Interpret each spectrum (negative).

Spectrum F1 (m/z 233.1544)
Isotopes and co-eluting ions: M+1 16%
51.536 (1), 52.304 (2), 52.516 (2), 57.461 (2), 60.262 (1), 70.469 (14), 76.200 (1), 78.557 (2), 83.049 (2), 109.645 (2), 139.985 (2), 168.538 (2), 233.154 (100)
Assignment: Tentative composition C15H21O2-. This scan alone may not settle the call. Elutes at 414 s. CE 21.5.

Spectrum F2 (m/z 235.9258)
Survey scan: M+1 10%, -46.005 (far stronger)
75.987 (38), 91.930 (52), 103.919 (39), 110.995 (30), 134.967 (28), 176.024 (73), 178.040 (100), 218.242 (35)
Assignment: Likely inorganic or metal-containing ion. This scan alone may not settle the call. Elutes at 415 s. CE 21.5.

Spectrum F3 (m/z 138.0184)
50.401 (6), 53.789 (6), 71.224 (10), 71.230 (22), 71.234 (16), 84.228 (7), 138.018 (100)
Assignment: Likely inorganic or metal-containing ion. This scan alone may not settle the call. Elutes at 415 s. CE 21.5.

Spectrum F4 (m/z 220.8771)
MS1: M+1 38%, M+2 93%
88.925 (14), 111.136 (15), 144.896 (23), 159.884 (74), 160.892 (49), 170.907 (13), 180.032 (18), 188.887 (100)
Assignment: Likely inorganic or metal-containing ion. Elutes at 416 s. CE 21.5.

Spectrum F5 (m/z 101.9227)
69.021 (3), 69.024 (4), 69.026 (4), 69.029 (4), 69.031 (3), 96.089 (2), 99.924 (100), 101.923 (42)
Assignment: Likely inorganic or metal-containing ion. This scan alone may not settle the call. The spectrum may be mixed. Elutes at 417 s. CE 21.5.

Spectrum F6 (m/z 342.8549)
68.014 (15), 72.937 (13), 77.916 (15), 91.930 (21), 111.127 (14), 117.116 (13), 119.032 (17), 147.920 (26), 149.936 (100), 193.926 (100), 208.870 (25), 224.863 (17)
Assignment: Likely inorganic or metal-containing ion. Elutes at 417 s. CE 21.5.

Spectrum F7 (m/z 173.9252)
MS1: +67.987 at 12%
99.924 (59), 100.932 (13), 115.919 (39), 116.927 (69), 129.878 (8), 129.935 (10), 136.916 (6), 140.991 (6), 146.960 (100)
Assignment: Likely inorganic or metal-containing ion. Elutes at 417 s. CE 21.5.

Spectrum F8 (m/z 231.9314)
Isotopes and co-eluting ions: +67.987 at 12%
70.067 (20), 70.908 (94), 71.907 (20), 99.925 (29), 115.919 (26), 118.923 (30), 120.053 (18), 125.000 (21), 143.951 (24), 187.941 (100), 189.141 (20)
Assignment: Likely inorganic or metal-containing ion. Elutes at 418 s. CE 21.5.

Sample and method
Organism: Solanum lycopersicum
MS platform: Thermo Q Exactive Plus Orbitrap
Material: roots
Treatment: hypoxia (48 h waterlogging)
Extract: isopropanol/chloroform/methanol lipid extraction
Method: C30 reversed phase, negative mode
Strain: Moneymaker
Run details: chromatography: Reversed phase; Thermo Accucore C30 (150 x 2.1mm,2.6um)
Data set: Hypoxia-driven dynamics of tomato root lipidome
